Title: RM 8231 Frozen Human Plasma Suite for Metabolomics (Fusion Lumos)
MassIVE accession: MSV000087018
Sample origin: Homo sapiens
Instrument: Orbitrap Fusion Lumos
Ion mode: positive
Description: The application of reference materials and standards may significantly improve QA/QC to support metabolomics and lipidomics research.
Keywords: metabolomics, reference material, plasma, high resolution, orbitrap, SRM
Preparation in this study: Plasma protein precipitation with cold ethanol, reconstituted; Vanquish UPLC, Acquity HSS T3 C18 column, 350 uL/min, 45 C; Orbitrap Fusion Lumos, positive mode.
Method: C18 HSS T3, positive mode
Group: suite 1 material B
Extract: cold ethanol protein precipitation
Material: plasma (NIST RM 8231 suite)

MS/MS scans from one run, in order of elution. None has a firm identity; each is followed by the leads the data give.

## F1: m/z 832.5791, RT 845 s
67.0538 [1221][C5H7+]  71.0725 [611]  81.0693 [1471][C6H9+]  86.0958 [4150][C5H12N+]  95.0849 [1278][C7H11+]  109.1005 [607][C8H13+]  146.9809 [9999][C2H5NaO4P+]  184.0725 [689]  627.5323 [715]  649.5134 [2514]
Annotation?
Ion C46H84NNaO8P+, likely [M+Na]+ of C46H84NO8P; structure open.

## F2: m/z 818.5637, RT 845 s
57.0697 [2632][C4H9+]  71.0852 [2003][C5H11+]  81.0695 [1380][C6H9+]  85.1008 [1228][C6H13+]  86.0960 [6816][C5H12N+]  87.0993 [1060]  95.0850 [1553][C7H11+]  146.9811 [9999][C2H5NaO4P+]  184.0726 [5366]  637.5048 [3193]
What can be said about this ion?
Ion C45H82NNaO8P+, likely [M+Na]+ of C45H82NO8P; structure open. Class: Glycerophospholipids.

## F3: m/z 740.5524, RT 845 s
57.0331 [2927][C3H5O+]  57.0694 [7753][C4H9+]  71.0849 [6347][C5H11+]  85.1005 [4567][C6H13+]  86.0957 [8134][C5H12N+]  146.9808 [9999][C2H5NaO4P+]  184.0724 [2505]  535.5068 [2605][C38H65N+•]  557.4883 [1465][C37H65O3+]  681.4799 [3723][C37H71NaO7P+ loss of C3H9N]
Best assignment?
Probably PC O-32:1, C40H80NO7P, as [M+Na]+.

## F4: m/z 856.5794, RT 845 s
57.0695 [903][C4H9+]  67.0538 [912][C5H7+]  71.0725 [874]  81.0693 [868][C6H9+]  86.0958 [5859][C5H12N+]  91.0536 [833][C7H7+]  95.0849 [892][C7H11+]  146.9810 [9999][C2H5NaO4P+]  184.0725 [5624]  673.5138 [3513]
What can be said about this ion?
Ion C48H84NNaO8P+, likely [M+Na]+ of C48H84NO8P; structure open.

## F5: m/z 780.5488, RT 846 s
57.0694 [1289][C4H9+]  67.0536 [1225][C5H7+]  71.0723 [1114]  81.0691 [1351][C6H9+]  86.0956 [7778][C5H12N+]  95.0848 [1127][C7H11+]  146.9809 [9999]  162.9548 [3618]  184.0725 [5546][C5H15NO4P+]  597.4855 [2494]
Annotation?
Tentative composition C44H79NO8P+.

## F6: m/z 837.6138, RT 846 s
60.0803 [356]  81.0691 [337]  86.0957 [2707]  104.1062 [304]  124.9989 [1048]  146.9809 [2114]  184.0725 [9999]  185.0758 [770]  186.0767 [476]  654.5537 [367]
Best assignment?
Tentative composition C46H88NNaO8P+. The selected precursor is its M+1 isotope peak.

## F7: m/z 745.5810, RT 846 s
60.0803 [330]  86.0957 [1533][C5H12N+]  87.0991 [428]  124.9990 [767][C2H6O4P+]  184.0726 [9999][C5H15NO4P+]  185.0758 [3703]  186.0770 [2815]  187.0803 [355]  367.1939 [243]
Best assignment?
Tentative composition C41H82N2O7P+. The call may need more than this one scan.

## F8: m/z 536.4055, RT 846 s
60.0805 [502][C3H10N+]  86.0959 [1157][C5H12N+]  104.1064 [9999][C5H14NO+]  124.9991 [674][C2H6O4P+]  184.0725 [1918][C5H15NO4P+]  536.4050 [1265][C28H59NO6P+ precursor]
Identity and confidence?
Probably LPC O-20:1, C28H58NO6P, as [M+H]+.

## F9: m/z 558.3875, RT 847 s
57.0696 [549][C4H9+]  67.0537 [533][C5H7+]  69.0692 [589][C5H9+]  81.0687 [538][C6H9+]  86.0957 [2408][C5H12N+]  104.1062 [9999][C5H14NO+]  146.9808 [1256][C2H5NaO4P+]  264.2674 [967][C18H34N+]  499.3142 [7504]
What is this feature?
Ion C28H58NNaO6P+, likely [M+Na]+ of C28H58NO6P; structure open. Class: Glycerophospholipids.

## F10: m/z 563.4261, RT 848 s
57.0639 [351]  57.0695 [475][C4H9+]  69.0695 [484][C5H9+]  89.0590 [474]  95.0848 [522][C7H11+]  240.7672 [402]  283.1867 [3064][C14H28NaO4+]  541.9890 [407]  552.1842 [403]  563.4260 [9999][C32H60NaO6+ precursor]
Which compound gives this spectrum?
Tentative composition C32H60NaO6+.

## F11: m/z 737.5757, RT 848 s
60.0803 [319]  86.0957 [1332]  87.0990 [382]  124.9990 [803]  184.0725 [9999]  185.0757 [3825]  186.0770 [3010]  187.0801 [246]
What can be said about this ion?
Low-mass fragments fit 86.0957 C5H12N+. Candidate ion formulas, none certain: C39H82N2O8P+, score 0.17. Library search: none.

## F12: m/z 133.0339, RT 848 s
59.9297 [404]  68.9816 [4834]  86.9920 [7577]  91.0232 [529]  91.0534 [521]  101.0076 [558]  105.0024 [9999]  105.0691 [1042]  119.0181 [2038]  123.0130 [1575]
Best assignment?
Reads as magnesium adduct ion (MgC3H9O4+).

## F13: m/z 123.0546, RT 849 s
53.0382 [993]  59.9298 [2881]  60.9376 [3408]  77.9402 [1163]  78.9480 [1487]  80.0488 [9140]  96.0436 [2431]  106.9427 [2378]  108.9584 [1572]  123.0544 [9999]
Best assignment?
Best structure, with high confidence: Nicotinamide, NC(=O)c1cccnc1 (C6H6N2O, [M+H]+).

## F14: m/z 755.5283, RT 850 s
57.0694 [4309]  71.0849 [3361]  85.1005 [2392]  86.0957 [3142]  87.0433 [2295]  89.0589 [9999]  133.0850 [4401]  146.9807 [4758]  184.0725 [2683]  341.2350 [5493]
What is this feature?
Low-mass fragments fit 133.0850 C6H13O3+, 89.0589 C4H9O2+, 87.0433 C4H7O2+, 86.0957 C5H12N+, 85.1005 C6H13+, 71.0849 C5H11+, 57.0694 C4H9+. Possible markers: 133.0850 (polyethylene glycol unit), 89.0589 (polyethylene glycol unit). No confident formula. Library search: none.

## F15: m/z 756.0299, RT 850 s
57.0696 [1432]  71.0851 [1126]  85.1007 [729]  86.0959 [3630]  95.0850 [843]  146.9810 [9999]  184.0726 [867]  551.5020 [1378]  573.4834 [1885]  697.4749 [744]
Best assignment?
Low-mass fragments fit 95.0850 C7H11+, 86.0959 C5H12N+, 85.1007 C6H13+, 71.0851 C5H11+, 57.0696 C4H9+. No confident formula. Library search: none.
